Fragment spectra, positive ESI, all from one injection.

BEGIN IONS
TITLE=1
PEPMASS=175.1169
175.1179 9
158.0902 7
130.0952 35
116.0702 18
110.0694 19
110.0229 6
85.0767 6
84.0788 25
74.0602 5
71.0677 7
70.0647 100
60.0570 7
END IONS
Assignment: [M+H]+ of C6H14N4O2, probably Arginine, NC(N)=NCCCC(N)C(=O)O. Class: Carboxylic acids and derivatives. Elutes at 13 s.
Chance of each structure for C6H14N4O2 [M+H]+: 0.83 Arginine, NC(N)=NCCCC(N)C(=O)O | 0.17 something else
Annotated peaks: m/z 175.1179 C6H15N4O2+ precursor | m/z 158.0902 C6H12N3O2+ | m/z 130.0952 C5H12N3O+ | m/z 116.0702 C5H10NO2+ (piece *CCCC(N)C(=O)O) | m/z 110.0694 C5H8N3+ | m/z 84.0788 C5H10N+ | m/z 74.0602 C3H8NO+ | m/z 70.0647 C4H8N+

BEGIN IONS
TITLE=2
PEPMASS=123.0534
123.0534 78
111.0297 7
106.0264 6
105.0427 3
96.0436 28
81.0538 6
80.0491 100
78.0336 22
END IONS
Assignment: Fragments with one fitting formula: 80.0491 C5H6N+, 78.0336 C5H4N+. Elutes at 19 s.

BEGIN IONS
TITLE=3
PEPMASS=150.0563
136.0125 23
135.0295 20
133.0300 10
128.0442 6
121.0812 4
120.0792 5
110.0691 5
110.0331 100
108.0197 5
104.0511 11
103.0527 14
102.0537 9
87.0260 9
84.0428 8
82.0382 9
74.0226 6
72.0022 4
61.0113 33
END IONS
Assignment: Precursor loses NH3 to 133.0300, CH2O2 to 104.0511. Fragments with one fitting formula: 102.0537 C4H8NO2+, 74.0226 C2H4NO2+. Elutes at 20 s.

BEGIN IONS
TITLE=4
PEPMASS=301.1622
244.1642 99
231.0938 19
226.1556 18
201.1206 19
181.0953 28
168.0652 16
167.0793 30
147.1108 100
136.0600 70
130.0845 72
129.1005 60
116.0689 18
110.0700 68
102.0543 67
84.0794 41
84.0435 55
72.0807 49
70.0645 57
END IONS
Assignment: Fragments with one fitting formula: 116.0689 C5H10NO2+, 102.0543 C4H8NO2+, 84.0794 C5H10N+, 84.0435 C4H6NO+, 72.0807 C4H10N+, 70.0645 C4H8N+. Elutes at 26 s.

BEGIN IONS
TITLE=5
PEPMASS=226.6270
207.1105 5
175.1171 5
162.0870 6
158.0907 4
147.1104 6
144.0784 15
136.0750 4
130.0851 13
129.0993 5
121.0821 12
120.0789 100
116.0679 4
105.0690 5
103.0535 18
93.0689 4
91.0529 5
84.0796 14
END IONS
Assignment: No annotation. Elutes at 28 s.

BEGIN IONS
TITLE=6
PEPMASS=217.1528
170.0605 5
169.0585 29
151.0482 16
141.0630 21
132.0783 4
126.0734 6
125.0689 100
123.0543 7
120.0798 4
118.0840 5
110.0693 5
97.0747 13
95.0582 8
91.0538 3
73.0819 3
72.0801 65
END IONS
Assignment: Composition C10H21N2O3+; not identified further. A better scan would help confirm this. Much of the strong signal is not assigned to this ion. Elutes at 29 s.

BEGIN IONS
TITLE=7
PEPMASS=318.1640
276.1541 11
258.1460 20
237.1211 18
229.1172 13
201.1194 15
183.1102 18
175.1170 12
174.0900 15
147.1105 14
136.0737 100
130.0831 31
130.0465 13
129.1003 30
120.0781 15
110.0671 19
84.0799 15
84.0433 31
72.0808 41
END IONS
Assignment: Ion C13H24N3O6+, likely [M+H]+ of C13H23N3O6; structure open. Elutes at 29 s.
Annotated peaks: m/z 237.1211 C12H17N2O3+ | m/z 229.1172 C10H17N2O4+ | m/z 183.1102 C9H15N2O2+ | m/z 174.0900 C11H12NO+ | m/z 147.1105 C6H15N2O2+ | m/z 136.0737 C8H10NO+ | m/z 84.0799 C5H10N+ | m/z 84.0433 C4H6NO+ | m/z 72.0808 C4H10N+

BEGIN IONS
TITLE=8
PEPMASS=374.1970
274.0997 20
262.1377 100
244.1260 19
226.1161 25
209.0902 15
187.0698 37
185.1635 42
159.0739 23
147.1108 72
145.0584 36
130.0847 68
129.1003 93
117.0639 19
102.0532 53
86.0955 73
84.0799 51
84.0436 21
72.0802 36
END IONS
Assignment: Fragments with one fitting formula: 145.0584 C5H9N2O3+, 117.0639 C4H9N2O2+, 102.0532 C4H8NO2+, 86.0955 C5H12N+, 84.0799 C5H10N+, 84.0436 C4H6NO+, 72.0802 C4H10N+. Elutes at 31 s.

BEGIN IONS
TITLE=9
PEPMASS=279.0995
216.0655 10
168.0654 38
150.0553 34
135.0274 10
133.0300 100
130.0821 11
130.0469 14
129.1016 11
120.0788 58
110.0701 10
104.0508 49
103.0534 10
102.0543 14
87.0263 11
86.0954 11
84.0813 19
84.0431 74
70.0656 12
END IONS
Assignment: [M+H]+ of C10H18N2O5S, probably gamma-Glutamylmethionine, CSCCC(NC(=O)CCC(N)C(=O)O)C(=O)O. Class: Carboxylic acids and derivatives. Elutes at 31 s.
Chance of each structure for C10H18N2O5S [M+H]+: 0.76 gamma-Glutamylmethionine, CSCCC(NC(=O)CCC(N)C(=O)O)C(=O)O | 0.24 something else
Annotated peaks: m/z 216.0655 C9H14NO3S+ | m/z 135.0274 C4H7O5+ | m/z 133.0300 C5H9O2S+ (piece *C(CCSC)C(=O)O) | m/z 104.0508 C4H10NS+ | m/z 103.0534 C8H7+ | m/z 102.0543 C4H8NO2+ (piece *CCC(N)C(=O)O) | m/z 87.0263 C4H7S+ | m/z 86.0954 C5H12N+ | m/z 84.0431 C4H6NO+ | m/z 70.0656 C4H8N+

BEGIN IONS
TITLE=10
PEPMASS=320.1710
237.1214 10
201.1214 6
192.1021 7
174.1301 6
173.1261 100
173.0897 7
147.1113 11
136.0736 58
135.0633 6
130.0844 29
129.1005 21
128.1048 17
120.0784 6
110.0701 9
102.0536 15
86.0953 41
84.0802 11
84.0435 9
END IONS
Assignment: Best ion formula, uncertain: C15H22N5O3+. The call may need more than this one scan. Elutes at 31 s.
Chance of each structure for C15H21N5O3 [M+H]+: 0.27 N=C(N)NCCCC1NC(=O)C(Cc2ccc(O)cc2)NC1=O | 0.73 something else
Annotated peaks: m/z 237.1214 C12H17N2O3+ | m/z 201.1214 C9H17N2O3+ | m/z 173.1261 C8H17N2O2+ | m/z 173.0897 C7H13N2O3+ | m/z 147.1113 C6H15N2O2+ | m/z 136.0736 C8H10NO+ | m/z 130.0844 C6H12NO2+ | m/z 128.1048 C7H14NO+ | m/z 110.0701 C5H8N3+ | m/z 102.0536 C4H8NO2+ | m/z 86.0953 C5H12N+ | m/z 84.0802 C5H10N+ | m/z 84.0435 C4H6NO+

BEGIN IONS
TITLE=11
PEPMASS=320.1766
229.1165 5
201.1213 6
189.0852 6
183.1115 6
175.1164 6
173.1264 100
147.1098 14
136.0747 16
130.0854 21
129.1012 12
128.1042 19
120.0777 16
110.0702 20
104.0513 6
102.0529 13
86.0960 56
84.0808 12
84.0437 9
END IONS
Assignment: Fragments with one fitting formula: 102.0529 C4H8NO2+, 86.0960 C5H12N+, 84.0808 C5H10N+, 84.0437 C4H6NO+. Elutes at 33 s.

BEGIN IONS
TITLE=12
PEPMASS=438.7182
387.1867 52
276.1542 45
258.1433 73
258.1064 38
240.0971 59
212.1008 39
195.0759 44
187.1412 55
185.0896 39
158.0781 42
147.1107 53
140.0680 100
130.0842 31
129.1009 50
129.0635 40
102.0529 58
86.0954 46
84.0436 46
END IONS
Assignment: Fragments with one fitting formula: 147.1107 C6H15N2O2+, 102.0529 C4H8NO2+, 86.0954 C5H12N+, 84.0436 C4H6NO+. Elutes at 35 s.

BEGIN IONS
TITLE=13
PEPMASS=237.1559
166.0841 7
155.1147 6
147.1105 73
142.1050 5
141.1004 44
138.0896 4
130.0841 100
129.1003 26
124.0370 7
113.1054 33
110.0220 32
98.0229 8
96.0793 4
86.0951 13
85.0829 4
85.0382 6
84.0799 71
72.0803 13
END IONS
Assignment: Fragments with one fitting formula: 147.1105 C6H15N2O2+, 113.1054 C6H13N2+, 86.0951 C5H12N+, 85.0382 C3H5N2O+, 84.0799 C5H10N+, 72.0803 C4H10N+. Elutes at 37 s.

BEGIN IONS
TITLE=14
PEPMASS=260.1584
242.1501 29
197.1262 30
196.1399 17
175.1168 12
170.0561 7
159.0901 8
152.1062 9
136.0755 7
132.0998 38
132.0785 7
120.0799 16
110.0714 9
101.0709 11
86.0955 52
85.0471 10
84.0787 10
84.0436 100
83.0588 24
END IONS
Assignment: Tentatively Gln-Leu, CC(C)CC(NC(=O)C(N)CCC(N)=O)C(=O)O or a related isomer (C11H21N3O4, [M+H]+). Class: Carboxylic acids and derivatives. Elutes at 39 s.
Chance of each structure for C11H21N3O4 [M+H]+: 0.52 Gln-Leu, CC(C)CC(NC(=O)C(N)CCC(N)=O)C(=O)O | 0.05 Gln-Ile, CCC(C)C(NC(=O)C(N)CCC(N)=O)C(=O)O | 0.43 something else
Annotated peaks: m/z 197.1262 C10H17N2O2+ | m/z 159.0901 C10H11N2+ | m/z 152.1062 C9H14NO+ | m/z 136.0755 C8H10NO+ | m/z 132.0998 C6H14NO2+ | m/z 132.0785 C9H10N+ | m/z 101.0709 C4H9N2O+ | m/z 86.0955 C5H12N+ | m/z 84.0787 C5H10N+ | m/z 84.0436 C4H6NO+ | m/z 83.0588 C4H7N2+

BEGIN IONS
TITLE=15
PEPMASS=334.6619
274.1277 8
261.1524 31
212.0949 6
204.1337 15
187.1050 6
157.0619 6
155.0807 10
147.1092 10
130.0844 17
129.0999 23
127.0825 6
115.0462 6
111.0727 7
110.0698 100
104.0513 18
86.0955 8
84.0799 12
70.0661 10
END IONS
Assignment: Fragments with one fitting formula: 86.0955 C5H12N+, 84.0799 C5H10N+. Elutes at 40 s.

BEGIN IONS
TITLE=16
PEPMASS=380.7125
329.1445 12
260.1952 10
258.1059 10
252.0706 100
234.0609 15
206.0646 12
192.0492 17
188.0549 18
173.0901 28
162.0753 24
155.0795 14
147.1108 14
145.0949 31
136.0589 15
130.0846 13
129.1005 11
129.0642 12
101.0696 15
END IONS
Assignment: Fragments with one fitting formula: 145.0949 C6H13N2O2+, 101.0696 C4H9N2O+. Elutes at 42 s.

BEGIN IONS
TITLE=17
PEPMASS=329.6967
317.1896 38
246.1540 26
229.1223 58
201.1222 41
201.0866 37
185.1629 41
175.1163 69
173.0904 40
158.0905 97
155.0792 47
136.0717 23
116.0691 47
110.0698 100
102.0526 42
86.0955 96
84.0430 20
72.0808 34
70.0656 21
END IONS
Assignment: Fragments with one fitting formula: 116.0691 C5H10NO2+, 102.0526 C4H8NO2+, 86.0955 C5H12N+, 72.0808 C4H10N+, 70.0656 C4H8N+. Elutes at 49 s.

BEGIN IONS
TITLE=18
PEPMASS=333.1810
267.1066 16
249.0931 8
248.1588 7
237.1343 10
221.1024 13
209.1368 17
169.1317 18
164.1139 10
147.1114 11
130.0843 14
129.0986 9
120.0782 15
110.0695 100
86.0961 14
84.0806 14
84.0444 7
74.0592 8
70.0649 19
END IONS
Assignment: Fragments with one fitting formula: 86.0961 C5H12N+, 84.0806 C5H10N+, 84.0444 C4H6NO+, 74.0592 C3H8NO+, 70.0649 C4H8N+. Elutes at 50 s.

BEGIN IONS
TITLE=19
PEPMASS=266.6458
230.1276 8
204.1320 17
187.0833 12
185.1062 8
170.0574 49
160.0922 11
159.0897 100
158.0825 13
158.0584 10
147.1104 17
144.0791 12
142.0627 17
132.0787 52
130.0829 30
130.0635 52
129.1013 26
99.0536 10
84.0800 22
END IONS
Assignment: Unknown. Elutes at 53 s.

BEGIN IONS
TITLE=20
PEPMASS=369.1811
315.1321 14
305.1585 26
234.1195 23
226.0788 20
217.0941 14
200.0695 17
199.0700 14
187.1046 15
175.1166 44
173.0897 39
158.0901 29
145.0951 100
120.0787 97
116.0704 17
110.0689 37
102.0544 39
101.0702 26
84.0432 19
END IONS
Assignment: Fragments with one fitting formula: 145.0951 C6H13N2O2+, 116.0704 C5H10NO2+, 102.0544 C4H8NO2+, 101.0702 C4H9N2O+. Elutes at 55 s.

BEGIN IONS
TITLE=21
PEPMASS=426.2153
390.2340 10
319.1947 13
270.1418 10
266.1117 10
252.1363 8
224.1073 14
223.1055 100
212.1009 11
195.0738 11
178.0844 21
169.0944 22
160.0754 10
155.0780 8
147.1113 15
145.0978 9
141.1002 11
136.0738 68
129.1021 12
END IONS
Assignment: Best ion formula, uncertain: C22H28N5O4+. Another ion of the same compound would help confirm this. Elutes at 56 s.
Annotated peaks: m/z 270.1418 C12H20N3O4+ | m/z 266.1117 C12H16N3O4+ | m/z 252.1363 C17H18NO+ | m/z 223.1055 C11H15N2O3+ | m/z 212.1009 C9H14N3O3+ | m/z 195.0738 C9H11N2O3+ | m/z 178.0844 C10H12NO2+ | m/z 169.0944 C8H13N2O2+ | m/z 147.1113 C6H15N2O2+ | m/z 141.1002 C7H13N2O+ | m/z 136.0738 C8H10NO+

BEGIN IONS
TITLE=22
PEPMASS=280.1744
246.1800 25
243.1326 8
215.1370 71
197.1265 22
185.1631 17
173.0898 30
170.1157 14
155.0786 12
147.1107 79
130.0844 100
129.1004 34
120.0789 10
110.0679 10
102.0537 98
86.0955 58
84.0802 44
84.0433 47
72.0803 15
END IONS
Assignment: Fragments with one fitting formula: 147.1107 C6H15N2O2+, 102.0537 C4H8NO2+, 86.0955 C5H12N+, 84.0802 C5H10N+, 72.0803 C4H10N+. Elutes at 57 s.

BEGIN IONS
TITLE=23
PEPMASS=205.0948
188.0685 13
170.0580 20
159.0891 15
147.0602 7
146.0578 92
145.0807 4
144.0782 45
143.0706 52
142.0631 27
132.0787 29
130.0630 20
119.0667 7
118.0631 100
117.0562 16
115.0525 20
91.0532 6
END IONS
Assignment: [M+H]+ of C11H12N2O2, probably Tryptophan, NC(Cc1c[nH]c2ccccc12)C(=O)O. Class: Indoles and derivatives. Elutes at 58 s.
Chance of each structure for C11H12N2O2 [M+H]+: 0.72 Tryptophan, NC(Cc1c[nH]c2ccccc12)C(=O)O | 0.28 something else
Annotated peaks: m/z 188.0685 C11H10NO2+ | m/z 170.0580 C11H8NO+ | m/z 159.0891 C10H11N2+ tryptophan immonium | m/z 146.0578 C9H8NO+ | m/z 144.0782 C10H10N+ | m/z 142.0631 C10H8N+ | m/z 132.0787 C9H10N+ (piece *Cc1c[nH]c2ccccc12) | m/z 130.0630 C9H8N+ indolylmethyl (quinolinium) | m/z 118.0631 C8H8N+ (piece *c1c[nH]c2ccccc12) | m/z 115.0525 C9H7+ | m/z 91.0532 C7H7+

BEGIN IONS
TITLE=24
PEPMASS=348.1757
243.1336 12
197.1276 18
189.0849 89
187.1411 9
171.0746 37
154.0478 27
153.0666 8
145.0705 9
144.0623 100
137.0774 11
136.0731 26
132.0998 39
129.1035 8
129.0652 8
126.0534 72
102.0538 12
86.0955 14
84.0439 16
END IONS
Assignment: Composition C14H26N3O7+; not identified further. Elutes at 59 s.
Annotated peaks: m/z 197.1276 C10H17N2O2+ | m/z 189.0849 C7H13N2O4+ | m/z 187.1411 C9H19N2O2+ | m/z 171.0746 C7H11N2O3+ | m/z 154.0478 C7H8NO3+ | m/z 136.0731 C8H10NO+ | m/z 132.0998 C6H14NO2+ | m/z 129.0652 C5H9N2O2+ | m/z 126.0534 C6H8NO2+ | m/z 102.0538 C4H8NO2+ | m/z 86.0955 C5H12N+ | m/z 84.0439 C4H6NO+

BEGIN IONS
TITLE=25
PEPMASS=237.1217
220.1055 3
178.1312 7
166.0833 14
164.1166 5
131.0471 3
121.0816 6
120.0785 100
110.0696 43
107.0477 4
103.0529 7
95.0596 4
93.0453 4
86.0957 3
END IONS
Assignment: Best ion formula, uncertain: C12H17N2O3+. Elutes at 60 s.
Annotated peaks: m/z 166.0833 C9H12NO2+ | m/z 103.0529 C8H7+

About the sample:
Organism: Mus musculus
Instrument: impact
Study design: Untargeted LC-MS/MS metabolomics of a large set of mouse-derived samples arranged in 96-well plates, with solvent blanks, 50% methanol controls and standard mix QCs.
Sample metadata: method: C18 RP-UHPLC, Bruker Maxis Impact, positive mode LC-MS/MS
Keywords: GNPS, Metabolomics, mus musculus
